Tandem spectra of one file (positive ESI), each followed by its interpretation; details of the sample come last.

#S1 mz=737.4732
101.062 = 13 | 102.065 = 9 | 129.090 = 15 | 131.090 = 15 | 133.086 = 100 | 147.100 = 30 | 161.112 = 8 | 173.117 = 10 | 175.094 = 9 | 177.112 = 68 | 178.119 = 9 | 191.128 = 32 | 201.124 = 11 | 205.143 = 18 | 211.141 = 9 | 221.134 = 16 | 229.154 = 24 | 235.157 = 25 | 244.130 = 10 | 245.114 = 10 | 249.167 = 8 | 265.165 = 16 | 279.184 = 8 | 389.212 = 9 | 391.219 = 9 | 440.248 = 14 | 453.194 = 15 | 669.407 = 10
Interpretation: Small ions: 133.086 C6H13O3+. Possible markers: 133.086 (polyethylene glycol unit). No confident formula. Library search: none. Observed at 447 s.

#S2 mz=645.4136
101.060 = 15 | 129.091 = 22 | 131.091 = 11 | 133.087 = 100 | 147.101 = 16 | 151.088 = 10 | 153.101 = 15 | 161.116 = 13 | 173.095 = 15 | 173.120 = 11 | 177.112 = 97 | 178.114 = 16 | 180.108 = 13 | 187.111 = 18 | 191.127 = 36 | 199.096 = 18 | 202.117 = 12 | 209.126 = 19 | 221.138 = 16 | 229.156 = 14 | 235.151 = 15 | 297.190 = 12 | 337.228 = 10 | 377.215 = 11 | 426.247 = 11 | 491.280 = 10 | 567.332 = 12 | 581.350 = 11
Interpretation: Small ions: 129.091 C7H13O2+, 101.060 C5H9O2+. No confident formula. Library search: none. Observed at 446 s.

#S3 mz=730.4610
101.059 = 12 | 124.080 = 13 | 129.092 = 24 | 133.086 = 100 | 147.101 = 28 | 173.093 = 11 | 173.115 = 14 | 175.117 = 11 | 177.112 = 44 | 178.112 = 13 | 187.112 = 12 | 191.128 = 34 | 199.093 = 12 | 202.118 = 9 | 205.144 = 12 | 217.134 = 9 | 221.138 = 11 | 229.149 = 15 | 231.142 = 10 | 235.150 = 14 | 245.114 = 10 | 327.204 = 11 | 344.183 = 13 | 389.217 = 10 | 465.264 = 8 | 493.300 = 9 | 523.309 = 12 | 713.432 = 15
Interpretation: Small ions: 133.086 C6H13O3+. Possible markers: 133.086 (polyethylene glycol unit). No confident formula. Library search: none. Observed at 447 s.

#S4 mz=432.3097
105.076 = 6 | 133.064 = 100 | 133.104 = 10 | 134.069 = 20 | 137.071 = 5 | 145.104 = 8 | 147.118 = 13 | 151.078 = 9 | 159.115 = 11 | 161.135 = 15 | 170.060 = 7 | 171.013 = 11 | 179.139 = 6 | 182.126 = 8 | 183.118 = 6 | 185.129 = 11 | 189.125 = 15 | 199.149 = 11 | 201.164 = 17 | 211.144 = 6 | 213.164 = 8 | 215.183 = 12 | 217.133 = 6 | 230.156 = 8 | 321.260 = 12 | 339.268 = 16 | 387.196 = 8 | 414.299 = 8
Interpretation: The ion is C26H42NO4+. Observed at 446 s.

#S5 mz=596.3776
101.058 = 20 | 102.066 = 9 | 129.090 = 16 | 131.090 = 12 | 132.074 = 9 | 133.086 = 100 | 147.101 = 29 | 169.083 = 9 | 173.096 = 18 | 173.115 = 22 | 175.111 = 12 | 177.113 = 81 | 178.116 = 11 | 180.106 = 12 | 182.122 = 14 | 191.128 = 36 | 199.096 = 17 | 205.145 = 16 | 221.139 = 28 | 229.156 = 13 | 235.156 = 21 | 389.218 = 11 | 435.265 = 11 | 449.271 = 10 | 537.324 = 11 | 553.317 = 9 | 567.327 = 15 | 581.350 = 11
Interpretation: Small ions: 147.101 C7H15O3+, 133.086 C6H13O3+, 102.066 C3H8N3O+. Possible markers: 133.086 (polyethylene glycol unit). No confident formula. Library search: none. Observed at 443 s.

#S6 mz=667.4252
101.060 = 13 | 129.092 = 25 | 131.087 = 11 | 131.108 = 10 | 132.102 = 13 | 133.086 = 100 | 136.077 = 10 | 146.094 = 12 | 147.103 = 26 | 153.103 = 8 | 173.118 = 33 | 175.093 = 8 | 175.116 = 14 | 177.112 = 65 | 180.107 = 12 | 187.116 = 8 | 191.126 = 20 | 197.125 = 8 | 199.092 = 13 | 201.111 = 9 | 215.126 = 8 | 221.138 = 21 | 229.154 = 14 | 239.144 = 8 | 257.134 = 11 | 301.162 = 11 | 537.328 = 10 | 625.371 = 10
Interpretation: Small ions: 133.086 C6H13O3+, 132.102 C6H14NO2+, 101.060 C5H9O2+. Possible markers: 133.086 (polyethylene glycol unit). No confident formula. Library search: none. Observed at 445 s.

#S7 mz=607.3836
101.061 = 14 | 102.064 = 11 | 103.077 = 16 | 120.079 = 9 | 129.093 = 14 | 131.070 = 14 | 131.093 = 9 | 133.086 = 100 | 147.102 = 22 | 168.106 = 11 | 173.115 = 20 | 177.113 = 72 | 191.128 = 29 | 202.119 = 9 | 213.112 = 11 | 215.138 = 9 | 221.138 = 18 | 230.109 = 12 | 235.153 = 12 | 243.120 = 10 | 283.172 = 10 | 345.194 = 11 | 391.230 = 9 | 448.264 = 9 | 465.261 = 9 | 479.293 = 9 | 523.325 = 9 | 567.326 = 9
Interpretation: Tentative composition C34H55O9+. Observed at 444 s.

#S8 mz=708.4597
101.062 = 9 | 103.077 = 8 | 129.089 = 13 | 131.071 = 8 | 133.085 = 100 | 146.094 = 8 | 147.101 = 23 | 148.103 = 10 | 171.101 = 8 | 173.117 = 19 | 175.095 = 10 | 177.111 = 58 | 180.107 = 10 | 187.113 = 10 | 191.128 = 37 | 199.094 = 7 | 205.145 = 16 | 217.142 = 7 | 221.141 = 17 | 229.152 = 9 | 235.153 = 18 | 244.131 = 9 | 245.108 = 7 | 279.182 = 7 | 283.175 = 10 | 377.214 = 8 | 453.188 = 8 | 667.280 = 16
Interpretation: Small ions: 173.117 C9H17O3+, 147.101 C7H15O3+. No confident formula. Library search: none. Observed at 449 s.

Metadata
Species: Cutibacterium acnes
Mass spectrometer: maXis
Preparation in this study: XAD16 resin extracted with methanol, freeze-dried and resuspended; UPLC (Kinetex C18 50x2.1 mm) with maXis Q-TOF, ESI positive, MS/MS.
Extract: methanol-water (4:1)
Setting: anaerobic
Method: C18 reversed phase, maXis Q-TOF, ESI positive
Treatment: monoculture
Medium: BHI with XAD16
Strain: KPA171202
Material: culture XAD16 extract
Project: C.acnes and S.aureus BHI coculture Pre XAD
